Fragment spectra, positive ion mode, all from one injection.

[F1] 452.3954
89.0598 100
133.0861 60
239.1491 59 C10H23O6+
177.1123 7
240.1525 6
151.0967 5 C6H15O4+
71.0859 5 C5H11+
57.0704 5 C4H9+
90.0631 4
134.0894 4
259.2423 4
195.1228 3
85.1013 3
311.2463 2
Result: Likely CCCCCCCCCCCCCCOCCOCCOCCOCCOCCO or a close isomer (C24H50O6, [M+NH4]+). Class: Organooxygen compounds. Observed at 381 s.
Chance of each structure for C24H50O6 [M+NH4]+: CCCCCCCCCCCCCCOCCOCCOCCOCCOCCO, p=74% | none of these, p=26%

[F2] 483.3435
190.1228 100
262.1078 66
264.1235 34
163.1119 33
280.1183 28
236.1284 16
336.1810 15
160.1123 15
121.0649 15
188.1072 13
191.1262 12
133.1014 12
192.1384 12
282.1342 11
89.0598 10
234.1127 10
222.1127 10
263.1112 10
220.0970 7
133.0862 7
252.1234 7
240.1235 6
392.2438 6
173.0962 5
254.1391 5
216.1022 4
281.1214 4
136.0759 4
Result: Low-mass fragments fit 163.1119 C11H15O+, 160.1123 C11H14N+, 133.1014 C10H13+, 133.0862 C6H13O3+, 121.0649 C8H9O+, 89.0598 C4H9O2+. Candidate ion formulas, none certain: C26H47N2O6+ (score 0.40, explains 82%). Observed at 382 s.

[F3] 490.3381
185.0810 100 C9H13O4+
167.0704 60 C9H11O3+
139.0755 37 C8H11O2+
95.0856 30 C7H11+
183.0654 30 C9H11O4+
191.1068 27 C12H15O2+
241.1435 24 C13H21O4+
297.1337 24
57.0704 23 C4H9+
184.0685 21
251.1280 21 C14H19O4+
81.0701 19 C6H9+
71.0859 18 C5H11+
121.0649 18 C8H9O+
67.0547 14 C5H7+
93.0700 11 C7H9+
227.0918 11 C11H15O5+
237.1124 11 C13H17O4+
163.1118 11 C11H15O+
165.0549 9 C9H9O3+
265.1072 9 C14H17O5+
186.0844 8
107.0493 7 C7H7O+
229.1800 7 C13H25O3+
149.0600 7 C9H9O2+
168.0739 6
137.0599 6 C8H9O2+
79.0545 6 C6H7+
Result: Likely formula C25H44O8 ([M+NH4]+, ion C25H48NO8+). Observed at 383 s.

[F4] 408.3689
89.0598 100
195.1229 88 C8H19O5+
133.0861 51
177.1123 9
151.0967 8 C6H15O4+
196.1261 7
222.1127 7
57.0704 7 C4H9+
107.0704 6 C4H11O3+
71.0859 6 C5H11+
90.0632 4
194.1177 4
85.1013 3
134.0894 2
Result: [M+NH4]+ of C22H46O5; a weak lead is 2-[2-[2-(2-tetradecoxyethoxy)ethoxy]ethoxy]ethanol, CCCCCCCCCCCCCCOCCOCCOCCOCCO or something close to it. Observed at 383 s.
Chance of each structure for C22H46O5 [M+NH4]+: 2-[2-[2-(2-tetradecoxyethoxy)ethoxy]ethoxy]ethanol, CCCCCCCCCCCCCCOCCOCCOCCOCCO, p=63% | none of these, p=37%

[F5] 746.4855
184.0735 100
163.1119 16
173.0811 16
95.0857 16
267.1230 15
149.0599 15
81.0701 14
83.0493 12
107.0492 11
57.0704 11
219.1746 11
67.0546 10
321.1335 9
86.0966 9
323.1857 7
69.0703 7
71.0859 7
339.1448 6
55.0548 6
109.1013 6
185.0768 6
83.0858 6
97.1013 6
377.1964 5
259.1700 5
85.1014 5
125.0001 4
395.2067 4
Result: Candidate ion formulas, none certain: C42H68NO10+ (score 0.56, explains 100%). Top candidate: [M+H]+ of C42H67NO10. If C42H68NO10+: fragments: 395.2067 C21H31O7+, 377.1964 C21H29O6+, 339.1448 C17H23O7+, 323.1857 C18H27O5+, 321.1335 C17H21O6+, 267.1230 C14H19O5+, 259.1700 C17H23O2+, 219.1746 C15H23O+, 173.0811 C8H13O4+, 163.1119 C11H15O+, 149.0599 C9H9O2+, 109.1013 C8H13+, 107.0492 C7H7O+, 97.1013 C7H13+, 95.0857 C7H11+, 86.0966 C5H12N+, 85.1014 C6H13+, 83.0858 C6H11+, 83.0493 C5H7O+, 81.0701 C6H9+, 71.0859 C5H11+, 69.0703 C5H9+, 67.0546 C5H7+, 57.0704 C4H9+, 55.0548 C4H7+. Observed at 383 s.

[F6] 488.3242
183.0654 100 C9H11O4+
165.0549 42 C9H9O3+
137.0599 24 C8H9O2+
184.0687 8
239.1280 8 C13H19O4+
299.1497 8
147.0444 7 C9H7O2+
85.0286 7 C4H5O2+
185.0808 7 C9H13O4+
57.0704 6 C4H9+
167.0705 6 C9H11O3+
71.0859 6 C5H11+
99.0441 6 C5H7O2+
267.1232 6
243.0868 5
119.0493 5 C8H7O+
121.0650 5 C8H9O+
93.0701 5 C7H9+
225.0760 4
139.0754 4
166.0582 3
91.0543 3
95.0855 3
155.1067 3
107.0492 3
201.0758 3
163.1118 3
297.1330 3
Result: Best ion formula, uncertain: C22H50NO8S+. This scan alone may not settle the call. Observed at 383 s.
Chance of each structure for C22H46O8S [M+NH4]+: CCCCCCCCCCCCCCOCCOCCOCCOCCOS(=O)(=O)O, p=39% | none of these, p=61%

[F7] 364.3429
151.0967 100 C6H15O4+
89.0599 92
133.0861 18
71.0859 7 C5H11+
152.1000 6
57.0704 6 C4H9+
107.0704 5 C4H11O3+
90.0633 4
85.1014 4
Result: [M+NH4]+ of C20H42O4; a weak lead is 2-[2-(2-tetradecoxyethoxy)ethoxy]ethanol, CCCCCCCCCCCCCCOCCOCCOCCO or something close to it. Class: Organooxygen compounds. Observed at 384 s.
Chance of each structure for C20H42O4 [M+NH4]+: 2-[2-(2-tetradecoxyethoxy)ethoxy]ethanol, CCCCCCCCCCCCCCOCCOCCOCCO, p=60% | none of these, p=40%

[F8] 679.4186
81.0702 100 C6H9+
95.0856 98 C7H11+
67.0547 66 C5H7+
71.0859 61 C5H11+
57.0705 54 C4H9+
381.3006 53 C23H41O4+
135.1170 47 C10H15+
93.0700 46 C7H9+
383.3162 43 C23H43O4+
107.0857 40 C8H11+
85.1014 39 C6H13+
69.0703 32 C5H9+
155.1433 31 C10H19O+
109.1013 28 C8H13+
79.0545 28 C6H7+
83.0858 22 C6H11+
184.0736 22 C9H12O4+•
382.3037 21
121.1013 18 C9H13+
219.1747 16 C15H23O+
55.0548 15 C4H7+
489.3949 15 C31H53O4+
71.0495 13 C4H7O+
123.1170 13 C9H15+
137.1327 13 C10H17+
491.4102 12 C31H55O4+
384.3197 11
97.1013 11 C7H13+
Result: [M+Na]+ of C39H60O8; best candidate, uncertain: CC(C)(C)c1cc(CCC(=O)OCC(CO)(CO)COC(=O)CCc2cc(C(C)(C)C)c(O)c(C(C)(C)C)c2)cc(C(C)(C)C)c1O. This ion alone may not settle the call. Observed at 385 s.

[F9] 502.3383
197.0810 100 C10H13O4+
179.0704 39 C10H11O3+
151.0756 27 C9H11O2+
203.1068 23 C13H15O2+
309.1335 19
239.0917 19 C12H15O5+
253.1437 17 C14H21O4+
133.0650 14 C9H9O+
263.1281 13 C15H19O4+
249.1124 11 C14H17O4+
198.0844 10
161.0600 7 C10H9O2+
231.1018 7 C14H15O3+
221.1174 6 C13H17O3+
175.1119 6 C12H15O+
71.0859 6 C5H11+
281.1386 6
169.0861 6 C9H13O3+
135.0805 5 C9H11O+
57.0705 5 C4H9+
235.1329 4 C14H19O3+
180.0739 4
313.1648 4 C16H25O6+
199.0966 4
310.1367 3
111.0442 3
271.1540 3
109.0649 3
Result: Best ion formula, uncertain: C26H48NO8+. Observed at 385 s.

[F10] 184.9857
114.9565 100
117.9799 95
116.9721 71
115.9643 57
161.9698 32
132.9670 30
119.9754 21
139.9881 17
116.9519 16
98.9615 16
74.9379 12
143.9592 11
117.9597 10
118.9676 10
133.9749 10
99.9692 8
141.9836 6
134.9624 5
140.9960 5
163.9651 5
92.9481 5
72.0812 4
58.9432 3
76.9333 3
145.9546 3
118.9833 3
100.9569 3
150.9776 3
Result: Reads as inorganic or metal-containing ion. Observed at 385 s.

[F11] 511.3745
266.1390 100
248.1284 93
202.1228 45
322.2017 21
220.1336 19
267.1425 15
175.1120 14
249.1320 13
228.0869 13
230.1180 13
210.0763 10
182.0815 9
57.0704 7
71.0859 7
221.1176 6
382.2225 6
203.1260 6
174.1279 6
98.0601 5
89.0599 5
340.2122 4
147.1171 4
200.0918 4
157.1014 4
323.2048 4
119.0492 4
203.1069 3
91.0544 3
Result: Candidate ion formulas, none certain: C28H51N2O6+ (score 0.61, explains 88%). If C28H51N2O6+: fragments: 382.2225 C20H32NO6+, 340.2122 C18H30NO5+, 322.2017 C18H28NO4+, 266.1390 C14H20NO4+, 248.1284 C14H18NO3+, 230.1180 C14H16NO2+, 228.0869 C10H14NO5+, 221.1176 C13H17O3+, 220.1336 C13H18NO2+, 210.0763 C10H12NO4+, 202.1228 C13H16NO+, 182.0815 C9H12NO3+, 175.1120 C12H15O+, 174.1279 C12H16N+, 147.1171 C11H15+, 98.0601 C5H8NO+, 71.0859 C5H11+, 57.0704 C4H9+. Observed at 386 s.

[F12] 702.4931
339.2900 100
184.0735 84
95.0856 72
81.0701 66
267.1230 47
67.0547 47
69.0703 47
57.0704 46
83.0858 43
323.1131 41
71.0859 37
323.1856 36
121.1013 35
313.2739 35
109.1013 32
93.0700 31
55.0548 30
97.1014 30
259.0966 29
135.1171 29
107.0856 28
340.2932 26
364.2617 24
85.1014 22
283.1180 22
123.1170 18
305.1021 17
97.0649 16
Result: Low-mass fragments fit 135.1171 C10H15+, 123.1170 C9H15+, 121.1013 C9H13+, 109.1013 C8H13+, 107.0856 C8H11+, 97.1014 C7H13+, 97.0649 C6H9O+, 95.0856 C7H11+, 93.0700 C7H9+, 85.1014 C6H13+, 83.0858 C6H11+, 81.0701 C6H9+, 71.0859 C5H11+, 69.0703 C5H9+, 67.0547 C5H7+, 57.0704 C4H9+. Candidate ion formulas, none certain: C41H68NO8+ (score 0.19, explains 96%). Observed at 386 s.

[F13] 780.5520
146.9820 100 C2H5NaO4P+
86.0966 49 C5H12N+
81.0701 21 C6H9+
95.0857 21 C7H11+
67.0546 13 C5H7+
57.0704 12 C4H9+
71.0859 11 C5H11+
184.0735 11
109.1014 10 C8H13+
69.0703 8 C5H9+
83.0858 8 C6H11+
85.1014 7 C6H13+
97.1013 5 C7H13+
123.1171 5 C9H15+
55.0548 4 C4H7+
93.0700 4 C7H9+
121.1014 4
135.1170 4
107.0857 3
71.0733 3
467.4105 3
79.0545 3
59.0496 3
465.3936 2
89.0599 2
87.1001 2
Result: Likely formula C42H80NO8P ([M+Na]+, ion C42H80NNaO8P+). Class: Glycerophospholipids. Observed at 387 s.

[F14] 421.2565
421.2564 100 C22H38NaO6+ precursor
171.1382 77 C10H19O2+
127.1119 63 C8H15O+
153.0549 47 C8H9O3+
171.0653 29 C8H11O4+
57.0704 24 C4H9+
99.0442 24 C5H7O2+
127.0391 22 C6H7O3+
71.0859 16 C5H11+
83.0494 14 C5H7O+
172.1415 13
209.1174 12 C12H17O3+
237.1123 11 C13H17O4+
309.1311 10 C14H22NaO6+
57.0341 10 C3H5O+
100.0758 8
87.0442 8 C4H7O2+
179.1181 7
149.0237 7 C8H5O3+
226.1079 6
89.0598 6
208.0971 6
81.0701 5 C6H9+
125.0599 4 C7H9O2+
154.0582 4
197.1285 4
128.1153 3
55.0548 3 C4H7+
Result: Best ion formula, uncertain: C22H38NaO6+. This scan alone may not settle the call. Observed at 387 s.

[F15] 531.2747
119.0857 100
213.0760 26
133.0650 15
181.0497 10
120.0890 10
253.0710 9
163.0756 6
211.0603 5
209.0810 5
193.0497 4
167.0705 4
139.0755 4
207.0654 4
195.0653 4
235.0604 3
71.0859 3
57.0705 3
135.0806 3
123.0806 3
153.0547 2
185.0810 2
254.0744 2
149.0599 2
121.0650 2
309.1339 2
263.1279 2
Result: Candidate ion formulas, none certain: C33H39O6+ (score 0.73, explains 94%); C25H43N2O8S+ (score 0.21, explains 100%). If C33H39O6+: assigned ions: 253.0710 C12H13O6+, 213.0760 C10H13O5+, 211.0603 C10H11O5+, 209.0810 C11H13O4+, 193.0497 C10H9O4+, 181.0497 C9H9O4+, 163.0756 C10H11O2+, 133.0650 C9H9O+, 119.0857 C9H11+. Observed at 387 s.

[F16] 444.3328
167.0341 100 C8H7O4+
153.0548 55 C8H9O3+
169.0497 39 C8H9O4+
57.0704 39 C4H9+
71.0860 38 C5H11+
95.0856 31 C7H11+
81.0701 28 C6H9+
171.0655 26 C8H11O4+
109.1013 25 C8H13+
203.0553 24 C8H11O6+
69.0703 22 C5H9+
125.0235 20 C6H5O3+
185.0445 20 C8H9O5+
227.1281 20 C12H19O4+
83.0857 17 C6H11+
107.0857 15 C8H11+
133.1013 13 C10H13+
359.1495 12
97.0648 12 C6H9O+
187.0602 11 C8H11O5+
97.1014 11 C7H13+
89.0599 11
181.0856 11 C10H13O3+
85.1014 10 C6H13+
119.0857 10 C9H11+
257.2118 9 C15H29O3+
109.0650 9 C7H9O+
157.0498 9 C7H9O4+
Result: Best ion formula, uncertain: C24H46NO6+. Observed at 388 s.

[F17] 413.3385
210.1127 100 C11H16NO3+
228.1234 43 C11H18NO4+
182.1178 33 C10H16NO2+
136.1123 29 C9H14N+
164.1073 18 C10H14NO+
266.1754 14
71.0859 13 C5H11+
150.0916 13 C9H12NO+
57.0704 12 C4H9+
155.1069 11 C9H15O2+
211.1161 10
137.0963 7 C9H13O+
109.1013 7 C8H13+
168.1022 7 C9H14NO2+
119.0857 6 C9H11+
121.1013 5 C9H13+
200.1283 5 C10H18NO3+
192.1021 5 C11H14NO2+
229.1269 4
183.1212 4
95.0856 3
137.1156 2
267.1789 2
Result: Best ion formula, uncertain: C23H45N2O4+. Observed at 389 s.

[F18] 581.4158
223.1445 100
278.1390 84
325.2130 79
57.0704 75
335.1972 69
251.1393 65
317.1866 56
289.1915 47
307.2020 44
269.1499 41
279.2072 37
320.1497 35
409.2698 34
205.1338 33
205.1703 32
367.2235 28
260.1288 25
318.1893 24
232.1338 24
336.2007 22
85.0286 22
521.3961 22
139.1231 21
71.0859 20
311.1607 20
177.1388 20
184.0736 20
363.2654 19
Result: Low-mass fragments fit 139.1231 C8H15N2+, 85.0286 C4H5O2+, 71.0859 C5H11+, 57.0704 C4H9+. Candidate ion formulas, none certain: C32H57N2O7+ (score 0.27, explains 88%). Observed at 391 s.

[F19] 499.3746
254.1389 100 C13H20NO4+
236.1284 81 C13H18NO3+
190.1228 31 C12H16NO+
208.1334 23 C12H18NO2+
310.2016 17 C17H28NO4+
163.1119 15 C11H15O+
255.1424 14
218.1179 12 C13H16NO2+
237.1318 11
181.1225 10 C11H17O2+
107.0492 9 C7H7O+
162.1279 7 C11H16N+
71.0859 6 C5H11+
57.0704 5 C4H9+
124.1123 4 C8H14N+
191.1261 4
121.0649 4
147.1170 4
180.1384 3
209.1175 3
311.2049 3
121.1013 3
191.1070 3
209.1367 3
145.1014 3
237.1134 3
85.0285 2
234.1128 2
Result: Best ion formula, uncertain: C27H51N2O6+. Observed at 392 s.

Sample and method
Source: Mus musculus
MS platform: Q Exactive
Study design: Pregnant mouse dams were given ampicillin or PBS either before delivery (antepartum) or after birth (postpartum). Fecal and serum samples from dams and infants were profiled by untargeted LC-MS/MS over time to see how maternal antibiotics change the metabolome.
Method: C18 positive mode DDA Q Exactive
Data set: Maternal Infant Mouse Antibiotics
